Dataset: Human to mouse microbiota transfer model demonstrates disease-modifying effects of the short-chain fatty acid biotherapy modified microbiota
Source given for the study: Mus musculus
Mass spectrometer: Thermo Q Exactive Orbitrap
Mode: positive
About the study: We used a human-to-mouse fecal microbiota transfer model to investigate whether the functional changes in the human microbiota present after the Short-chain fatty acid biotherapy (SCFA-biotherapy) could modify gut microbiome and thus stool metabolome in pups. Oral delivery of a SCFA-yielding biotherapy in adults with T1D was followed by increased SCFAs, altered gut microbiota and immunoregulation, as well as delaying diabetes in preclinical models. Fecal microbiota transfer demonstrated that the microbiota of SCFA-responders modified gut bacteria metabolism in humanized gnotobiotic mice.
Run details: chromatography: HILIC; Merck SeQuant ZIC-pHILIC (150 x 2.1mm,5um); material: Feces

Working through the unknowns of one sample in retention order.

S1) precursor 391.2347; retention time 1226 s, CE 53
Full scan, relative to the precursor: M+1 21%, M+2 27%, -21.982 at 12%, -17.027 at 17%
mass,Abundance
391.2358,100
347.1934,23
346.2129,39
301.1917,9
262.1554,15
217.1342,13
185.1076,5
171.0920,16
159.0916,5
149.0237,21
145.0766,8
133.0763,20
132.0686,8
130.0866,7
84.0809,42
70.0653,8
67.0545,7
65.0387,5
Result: Neutral losses: CH3NO to 346.2129. Fragments with one fitting formula: 171.0920 C11H11N2+, 159.0916 C10H11N2+, 145.0766 C9H9N2+, 133.0763 C8H9N2+, 130.0866 C6H12NO2+, 84.0809 C5H10N+, 70.0653 C4H8N+, 67.0545 C5H7+, 65.0387 C5H5+. Often a marker: 84.0809 (lysine or pipecolate immonium), 70.0653 (proline immonium); isomers are possible.

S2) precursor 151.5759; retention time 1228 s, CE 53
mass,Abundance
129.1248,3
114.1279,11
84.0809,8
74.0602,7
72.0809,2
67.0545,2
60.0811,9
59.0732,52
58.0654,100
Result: Unknown. The spectrum may be mixed.

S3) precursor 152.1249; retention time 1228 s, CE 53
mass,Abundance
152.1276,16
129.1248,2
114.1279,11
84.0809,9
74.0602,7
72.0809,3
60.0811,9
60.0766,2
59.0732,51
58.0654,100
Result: No annotation. The spectrum may be mixed.

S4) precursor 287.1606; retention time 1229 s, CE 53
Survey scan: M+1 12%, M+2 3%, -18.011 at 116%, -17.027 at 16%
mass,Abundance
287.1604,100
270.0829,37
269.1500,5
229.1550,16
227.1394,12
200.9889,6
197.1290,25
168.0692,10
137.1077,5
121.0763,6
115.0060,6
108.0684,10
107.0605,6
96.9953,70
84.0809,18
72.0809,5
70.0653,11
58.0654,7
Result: Neutral losses: C2H4O2 to 227.1394, C8H13NO5 to 84.0809. Fragments with one fitting formula: 137.1077 C8H13N2+, 121.0763 C7H9N2+, 107.0605 C6H7N2+, 84.0809 C5H10N+, 72.0809 C4H10N+, 70.0653 C4H8N+, 58.0654 C3H8N+. Often a marker: 84.0809 (lysine or pipecolate immonium), 70.0653 (proline immonium); isomers are possible.

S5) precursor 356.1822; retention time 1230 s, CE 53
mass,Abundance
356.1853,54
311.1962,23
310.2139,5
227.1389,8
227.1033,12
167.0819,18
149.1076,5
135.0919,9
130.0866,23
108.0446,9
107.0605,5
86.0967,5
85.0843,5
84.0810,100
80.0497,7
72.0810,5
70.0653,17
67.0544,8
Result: Ranked ion formulas (unconfirmed): C16H26N3O6+ 0.59. The first would be C16H25N3O6 as [M+H]+. Assuming C16H26N3O6+: fragments: 227.1389 C11H19N2O3+, 227.1033 C10H15N2O4+, 167.0819 C8H11N2O2+, 149.1076 C9H13N2+, 135.0919 C8H11N2+, 130.0866 C6H12NO2+, 108.0446 C6H6NO+, 107.0605 C6H7N2+, 86.0967 C5H12N+, 84.0810 C5H10N+, 80.0497 C5H6N+, 72.0810 C4H10N+, 70.0653 C4H8N+, 67.0544 C5H7+. The spectrum may be mixed.

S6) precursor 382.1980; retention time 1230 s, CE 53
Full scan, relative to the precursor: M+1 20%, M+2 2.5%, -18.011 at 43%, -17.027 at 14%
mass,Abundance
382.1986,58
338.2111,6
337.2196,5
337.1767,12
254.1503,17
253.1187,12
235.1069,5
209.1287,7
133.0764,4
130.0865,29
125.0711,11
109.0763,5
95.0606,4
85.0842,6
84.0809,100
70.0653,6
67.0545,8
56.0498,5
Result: Neutral losses: CH3NO to 337.1767. Ranked ion formulas (unconfirmed): C18H28N3O6+ 0.69. The first would be C18H27N3O6 as [M+H]+. Assuming C18H28N3O6+: assigned ions: 337.1767 C17H25N2O5+, 254.1503 C12H20N3O3+, 253.1187 C12H17N2O4+, 209.1287 C11H17N2O2+, 133.0764 C8H9N2+, 130.0865 C6H12NO2+, 125.0711 C6H9N2O+, 109.0763 C6H9N2+, 95.0606 C5H7N2+, 84.0809 C5H10N+, 70.0653 C4H8N+, 67.0545 C5H7+, 56.0498 C3H6N+.

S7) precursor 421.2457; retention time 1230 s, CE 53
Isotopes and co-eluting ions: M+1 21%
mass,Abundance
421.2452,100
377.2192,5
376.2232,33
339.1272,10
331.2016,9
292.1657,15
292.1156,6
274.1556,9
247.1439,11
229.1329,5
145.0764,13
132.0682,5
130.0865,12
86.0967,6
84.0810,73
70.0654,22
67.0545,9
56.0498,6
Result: Neutral losses: CH3NO to 376.2232. Ranked ion formulas (unconfirmed): C21H33N4O5+ 0.64. The first would be C21H32N4O5 as [M+H]+. Assuming C21H33N4O5+: main product ions: 377.2192 C19H29N4O4+, 376.2232 C20H30N3O4+, 331.2016 C19H27N2O3+, 292.1657 C15H22N3O3+, 274.1556 C15H20N3O2+, 247.1439 C14H19N2O2+, 145.0764 C9H9N2+, 130.0865 C6H12NO2+, 86.0967 C5H12N+, 84.0810 C5H10N+, 70.0654 C4H8N+, 67.0545 C5H7+, 56.0498 C3H6N+.

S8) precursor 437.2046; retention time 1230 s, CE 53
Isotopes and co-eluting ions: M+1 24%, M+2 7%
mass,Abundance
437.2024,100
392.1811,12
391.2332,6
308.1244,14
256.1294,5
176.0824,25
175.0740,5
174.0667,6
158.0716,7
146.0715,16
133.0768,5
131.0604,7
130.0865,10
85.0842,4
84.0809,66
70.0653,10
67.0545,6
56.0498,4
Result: Fragments with one fitting formula: 158.0716 C9H8N3+, 146.0715 C8H8N3+, 133.0768 C8H9N2+, 131.0604 C8H7N2+, 130.0865 C6H12NO2+, 84.0809 C5H10N+, 70.0653 C4H8N+, 67.0545 C5H7+, 56.0498 C3H6N+. Often a marker: 84.0809 (lysine or pipecolate immonium); isomers are possible.

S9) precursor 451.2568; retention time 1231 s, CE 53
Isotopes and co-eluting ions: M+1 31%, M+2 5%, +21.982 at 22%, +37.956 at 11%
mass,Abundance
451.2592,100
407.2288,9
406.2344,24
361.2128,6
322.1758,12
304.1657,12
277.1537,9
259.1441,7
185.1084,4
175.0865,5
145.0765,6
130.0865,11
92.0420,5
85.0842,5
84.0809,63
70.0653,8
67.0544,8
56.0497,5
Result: Neutral losses: CH3NO to 406.2344. Fragments with one fitting formula: 145.0765 C9H9N2+, 130.0865 C6H12NO2+, 84.0809 C5H10N+, 70.0653 C4H8N+, 67.0544 C5H7+, 56.0497 C3H6N+. Often a marker: 84.0809 (lysine or pipecolate immonium); isomers are possible.

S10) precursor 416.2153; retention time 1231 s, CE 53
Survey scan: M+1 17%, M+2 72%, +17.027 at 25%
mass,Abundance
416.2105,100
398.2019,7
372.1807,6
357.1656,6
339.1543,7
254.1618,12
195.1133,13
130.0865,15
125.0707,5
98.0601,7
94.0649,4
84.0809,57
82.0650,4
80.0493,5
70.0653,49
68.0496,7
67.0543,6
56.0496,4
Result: Neutral losses: C6H10O5 to 254.1618. Fragments with one fitting formula: 130.0865 C6H12NO2+, 125.0707 C6H9N2O+, 98.0601 C5H8NO+, 94.0649 C6H8N+, 84.0809 C5H10N+, 82.0650 C5H8N+, 80.0493 C5H6N+, 70.0653 C4H8N+, 68.0496 C4H6N+, 67.0543 C5H7+, 56.0496 C3H6N+. Often a marker: 84.0809 (lysine or pipecolate immonium), 70.0653 (proline immonium); isomers are possible. Ranked ion formulas (unconfirmed): C17H30N5O7+ 0.20.

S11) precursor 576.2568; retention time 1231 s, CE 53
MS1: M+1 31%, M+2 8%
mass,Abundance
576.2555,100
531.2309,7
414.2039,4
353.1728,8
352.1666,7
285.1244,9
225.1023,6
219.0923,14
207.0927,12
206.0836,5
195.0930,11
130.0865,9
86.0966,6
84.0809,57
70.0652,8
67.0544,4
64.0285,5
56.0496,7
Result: Fragments with one fitting formula: 130.0865 C6H12NO2+, 86.0966 C5H12N+, 84.0809 C5H10N+, 70.0652 C4H8N+, 67.0544 C5H7+, 56.0496 C3H6N+. Often a marker: 84.0809 (lysine or pipecolate immonium); isomers are possible. Ranked ion formulas (unconfirmed): C28H38N3O10+ 0.16.

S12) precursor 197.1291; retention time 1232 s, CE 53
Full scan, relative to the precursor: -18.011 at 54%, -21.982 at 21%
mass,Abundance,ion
197.1289,100,C10H17N2O2+ precursor
162.0916,3,C10H12NO+ loss of H2O + NH3
150.9767,3,
138.0665,27,
137.1076,18,C8H13N2+ loss of C2H4O2
134.0966,5,C9H12N+ loss of CH5NO2
133.0650,5,C9H9O+ loss of CH8N2O
123.0919,32,C7H11N2+ loss of C3H6O2
122.0842,9,C7H10N2+•
121.0763,9,C7H9N2+ loss of C3H8O2
108.0684,12,C6H8N2+•
94.0653,4,C6H8N+
84.0809,5,C5H10N+
80.0496,7,C5H6N+
72.0809,17,C4H10N+
70.0653,4,C4H8N+
68.0497,16,C4H6N+
60.0811,4,C3H10N+
Result: Best ion formula, uncertain: C10H17N2O2+. Confidence 0.62.

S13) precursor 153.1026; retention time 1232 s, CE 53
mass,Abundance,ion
129.1249,2,
114.1279,9,
84.0809,7,C5H10N+ loss of C3H3NO
74.0602,7,C3H8NO+ loss of C5H5N
72.0809,2,
60.0811,8,C3H10N+ loss of C5H3NO
60.0766,3,
59.0732,48,
58.0654,100,C3H8N+ loss of C5H5NO
Result: Ion C8H13N2O+, likely [M+H]+ of C8H12N2O; structure open. Confidence 0.80. The spectrum may be mixed.

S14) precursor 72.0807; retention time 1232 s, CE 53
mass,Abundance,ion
72.0809,100,C4H10N+ precursor
70.0656,2,
69.2331,2,
65.8735,2,
58.0654,2,C3H8N+ loss of CH2
57.7370,1,
57.0576,4,
56.0498,17,C3H6N+ loss of CH4
55.0544,5,C4H7+ loss of NH3
54.0341,8,
51.5143,2,
51.0980,1,
Result: Composition C4H10N+; not identified further. Possibly formed in the source. Confidence 0.96.

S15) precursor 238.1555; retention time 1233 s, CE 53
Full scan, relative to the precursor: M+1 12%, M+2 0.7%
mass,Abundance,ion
238.1554,15,C12H20N3O2+ precursor
220.1342,2,
149.1077,22,C9H13N2+ loss of C3H7NO2
147.0920,2,
133.0764,2,
131.0898,2,
130.0865,45,C6H12NO2+
121.0763,9,C7H9N2+
110.0602,9,C6H8NO+
109.0762,5,C6H9N2+
107.0605,3,
107.0493,3,
85.0842,4,
84.0809,100,C5H10N+
72.0809,3,
67.0545,4,C5H7+
56.0497,3,
Result: Tentatively 2-amino-6-(pyridin-2-ylmethylamino)hexanoic acid, NC(CCCCNCc1ccccn1)C(=O)O (C12H19N3O2, [M+H]+). Class: Carboxylic acids and derivatives. Confidence 0.66.
Candidates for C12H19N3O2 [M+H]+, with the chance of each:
2-amino-6-(pyridin-2-ylmethylamino)hexanoic acid, NC(CCCCNCc1ccccn1)C(=O)O, p=66%
none of these, p=34%

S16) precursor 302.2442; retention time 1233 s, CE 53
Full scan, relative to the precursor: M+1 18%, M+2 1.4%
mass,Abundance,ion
302.2439,15,C15H32N3O3+ precursor
285.1447,8,
244.1740,15,
243.1706,100,C12H23N2O3+ loss of C3H9N
215.1759,2,
214.0714,3,
199.1446,4,C10H19N2O2+
184.0974,4,
84.0809,11,C5H10N+
72.0809,19,C4H10N+
70.0653,3,
67.0545,4,
60.0811,8,C3H10N+
58.0654,6,C3H8N+
Result: Best ion formula, uncertain: C15H32N3O3+. Confidence 0.64.

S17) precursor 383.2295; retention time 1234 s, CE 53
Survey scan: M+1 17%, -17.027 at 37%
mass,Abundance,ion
383.2317,51,C18H31N4O5+ precursor
339.1909,5,C17H27N2O5+ loss of CH4N2
338.2113,4,
337.1774,5,C17H25N2O5+ loss of CH6N2
254.1503,21,C12H20N3O3+
253.1186,4,
209.1291,9,C11H17N2O2+
189.1025,4,
130.0866,26,C6H12NO2+
125.0712,15,C6H9N2O+
107.0606,6,C6H7N2+
86.0966,4,
85.0842,5,
84.0809,100,C5H10N+
83.0606,4,C4H7N2+
70.0654,5,C4H8N+
67.0544,9,C5H7+
56.0498,5,C3H6N+
Result: Ion C18H31N4O5+, likely [M+H]+ of C18H30N4O5; structure open. Confidence 0.74.

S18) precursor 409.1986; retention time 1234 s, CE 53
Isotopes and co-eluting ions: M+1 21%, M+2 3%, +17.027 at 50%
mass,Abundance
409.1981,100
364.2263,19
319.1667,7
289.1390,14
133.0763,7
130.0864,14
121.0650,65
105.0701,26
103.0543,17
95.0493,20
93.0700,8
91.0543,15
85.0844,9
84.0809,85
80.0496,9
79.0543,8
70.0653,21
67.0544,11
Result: Fragments with one fitting formula: 133.0763 C8H9N2+, 130.0864 C6H12NO2+, 121.0650 C8H9O+, 105.0701 C8H9+, 103.0543 C8H7+, 95.0493 C6H7O+, 93.0700 C7H9+, 91.0543 C7H7+, 84.0809 C5H10N+, 80.0496 C5H6N+, 79.0543 C6H7+, 70.0653 C4H8N+, 67.0544 C5H7+. Often a marker: 91.0543 (benzyl or tropylium), 84.0809 (lysine or pipecolate immonium), 70.0653 (proline immonium); isomers are possible. Ranked ion formulas (unconfirmed): C20H29N2O7+ 0.14.

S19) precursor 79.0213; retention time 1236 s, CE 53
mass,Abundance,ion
79.0214,100,C2H7OS+ precursor
63.9980,94,
62.9902,3,
62.0187,7,
61.0109,23,C2H5S+ loss of H2O
Result: Dimethyl sulfoxide, C[S+](C)[O-]; C2H6OS, [M+H]+. No standard was run. Confidence 0.90.
Candidates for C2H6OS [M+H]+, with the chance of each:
Dimethyl sulfoxide, C[S+](C)[O-], p=90%
none of these, p=10%

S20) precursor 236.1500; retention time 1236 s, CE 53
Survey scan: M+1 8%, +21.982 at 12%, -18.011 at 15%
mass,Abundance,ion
236.1496,100,C10H22NO5+ precursor
220.1336,11,
218.1018,2,
210.9184,1,
149.0605,2,
130.0866,2,C6H12NO2+
108.0808,2,C7H10N+
107.0493,12,C7H7O+
105.1102,1,
104.1071,22,C5H14NO+
87.0442,3,C4H7O2+
86.0965,2,C5H12N+
84.0809,7,C5H10N+
73.0286,3,C3H5O2+
72.0809,10,C4H10N+
70.0653,3,C4H8N+
60.0811,10,C3H10N+
58.0654,2,C3H8N+
Result: Best ion formula, uncertain: C10H22NO5+. The call may need more than this one scan. Confidence 0.63.
Candidates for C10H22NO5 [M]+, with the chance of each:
C[N+](C)(C)CCOC1OCC(O)C(O)C1O (in silico), p=5%
C[N+](C)(C)CCOC1OC(CO)C(O)C1O (in silico), p=5%
none of these, p=90%

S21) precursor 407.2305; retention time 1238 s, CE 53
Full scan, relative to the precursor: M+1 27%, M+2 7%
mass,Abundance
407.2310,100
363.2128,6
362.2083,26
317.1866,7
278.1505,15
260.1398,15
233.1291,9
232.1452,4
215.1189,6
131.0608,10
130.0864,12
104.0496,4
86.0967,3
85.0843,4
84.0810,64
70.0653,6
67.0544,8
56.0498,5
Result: Neutral losses: CH3NO to 362.2083. Fragments with one fitting formula: 131.0608 C8H7N2+, 130.0864 C6H12NO2+, 104.0496 C7H6N+, 84.0810 C5H10N+, 70.0653 C4H8N+, 67.0544 C5H7+, 56.0498 C3H6N+. Often a marker: 84.0810 (lysine or pipecolate immonium); isomers are possible.

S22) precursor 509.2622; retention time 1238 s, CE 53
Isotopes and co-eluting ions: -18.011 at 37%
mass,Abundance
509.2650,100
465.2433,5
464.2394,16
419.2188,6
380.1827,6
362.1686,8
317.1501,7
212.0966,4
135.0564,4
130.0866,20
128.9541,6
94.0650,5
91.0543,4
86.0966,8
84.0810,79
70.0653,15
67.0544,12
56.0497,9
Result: Fragments with one fitting formula: 130.0866 C6H12NO2+, 94.0650 C6H8N+, 91.0543 C7H7+, 86.0966 C5H12N+, 84.0810 C5H10N+, 70.0653 C4H8N+, 67.0544 C5H7+, 56.0497 C3H6N+. Often a marker: 84.0810 (lysine or pipecolate immonium), 70.0653 (proline immonium); isomers are possible.

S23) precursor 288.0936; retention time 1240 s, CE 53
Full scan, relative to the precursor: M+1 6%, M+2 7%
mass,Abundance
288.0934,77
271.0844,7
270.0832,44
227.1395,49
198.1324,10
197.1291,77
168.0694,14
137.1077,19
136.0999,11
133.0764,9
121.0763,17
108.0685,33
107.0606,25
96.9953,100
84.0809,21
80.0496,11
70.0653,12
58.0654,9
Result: Neutral losses: H2O to 270.0832. Fragments with one fitting formula: 133.0764 C8H9N2+, 84.0809 C5H10N+, 80.0496 C5H6N+, 70.0653 C4H8N+, 58.0654 C3H8N+. Often a marker: 84.0809 (lysine or pipecolate immonium); isomers are possible.

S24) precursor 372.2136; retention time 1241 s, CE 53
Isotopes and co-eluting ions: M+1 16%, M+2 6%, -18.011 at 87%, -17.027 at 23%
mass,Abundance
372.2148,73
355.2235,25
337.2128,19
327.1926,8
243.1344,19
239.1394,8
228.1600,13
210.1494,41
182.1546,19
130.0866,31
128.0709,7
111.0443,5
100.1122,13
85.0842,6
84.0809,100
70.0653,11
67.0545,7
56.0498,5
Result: Ranked ion formulas (unconfirmed): C17H30N3O6+ 0.61. The first would be C17H29N3O6 as [M+H]+. Assuming C17H30N3O6+: fragments: 327.1926 C16H27N2O5+, 243.1344 C11H19N2O4+, 239.1394 C12H19N2O3+, 228.1600 C12H22NO3+, 210.1494 C12H20NO2+, 182.1546 C11H20NO+, 130.0866 C6H12NO2+, 128.0709 C6H10NO2+, 111.0443 C6H7O2+, 100.1122 C6H14N+, 84.0809 C5H10N+, 70.0653 C4H8N+, 67.0545 C5H7+, 56.0498 C3H6N+.

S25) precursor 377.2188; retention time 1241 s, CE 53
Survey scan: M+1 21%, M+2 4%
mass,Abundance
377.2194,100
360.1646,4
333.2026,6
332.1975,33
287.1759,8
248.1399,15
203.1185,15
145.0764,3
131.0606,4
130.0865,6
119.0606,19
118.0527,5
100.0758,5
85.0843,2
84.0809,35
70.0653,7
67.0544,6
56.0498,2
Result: Neutral losses: CH3NO to 332.1975. Ranked ion formulas (unconfirmed): C19H29N4O4+ 0.61. The first would be C19H28N4O4 as [M+H]+. Assuming C19H29N4O4+: peaks explained: 332.1975 C18H26N3O3+, 287.1759 C17H23N2O2+, 248.1399 C13H18N3O2+, 203.1185 C12H15N2O+, 145.0764 C9H9N2+, 131.0606 C8H7N2+, 130.0865 C6H12NO2+, 119.0606 C7H7N2+, 100.0758 C5H10NO+, 84.0809 C5H10N+, 70.0653 C4H8N+, 67.0544 C5H7+, 56.0498 C3H6N+.
